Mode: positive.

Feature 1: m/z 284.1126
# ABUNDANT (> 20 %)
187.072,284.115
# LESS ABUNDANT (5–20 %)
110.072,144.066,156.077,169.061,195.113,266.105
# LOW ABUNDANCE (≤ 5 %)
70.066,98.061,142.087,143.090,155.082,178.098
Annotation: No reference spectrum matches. No formula scored well. Small ions: 156.077 C6H10N3O2+, 155.082 C7H11N2O2+, 144.066 C6H10NO3+, 142.087 C7H12NO2+, 110.072 C5H8N3+, 98.061 C5H8NO+, 70.066 C4H8N+. Observed at 1.7 min.

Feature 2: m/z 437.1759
# ABUNDANT (> 20 %)
257.111,275.124 [C11H19N2O6+ (loss of C6H10O5)],305.137
# LESS ABUNDANT (5–20 %)
73.029 [C3H5O2+],85.029 [C4H5O2+],97.029 [C5H5O2+],227.104 [C10H15N2O4+],239.103,286.093 [C12H16NO7+ (loss of C5H13NO4)],287.095,287.126 [C12H19N2O6+ (loss of C5H10O5)],305.079 [C14H13N2O6+ (loss of C3H16O5)],401.158 [C17H25N2O9+ (loss of 2 H2O)],419.181
Annotation: Tentative composition C17H29N2O11+. Confidence 0.88. Observed at 1.7 min.

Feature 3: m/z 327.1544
# ABUNDANT (> 20 %)
327.156 [C15H23N2O6+ (precursor)]
# LESS ABUNDANT (5–20 %)
70.066 [C4H8N+],85.029 [C4H5O2+],97.029 [C5H5O2+],110.072,142.087 [C7H12NO2+ (loss of C8H11NO4)],144.102 [C7H14NO2+ (loss of C8H9NO4)],152.071 [C8H10NO2+ (loss of C7H13NO4)],156.078,281.116,282.110,309.109,309.146 [C15H21N2O5+ (loss of H2O)],310.092
Annotation: Tentative composition C15H23N2O6+. Another ion of the same compound would help confirm this. Confidence 0.74. Observed at 1.7 min.

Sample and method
Source given for the study: cereal vinegar sediment (food)
MS platform: Q Exactive HF-X
Preparation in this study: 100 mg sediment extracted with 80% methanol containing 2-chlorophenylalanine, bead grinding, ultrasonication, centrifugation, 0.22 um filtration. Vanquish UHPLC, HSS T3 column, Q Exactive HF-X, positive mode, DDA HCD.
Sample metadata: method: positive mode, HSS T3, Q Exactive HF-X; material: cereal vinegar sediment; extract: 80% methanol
Title: LC-MS raw data for cereal vinegar sediments
Keywords: cereal vinegar sediment, LC-MS
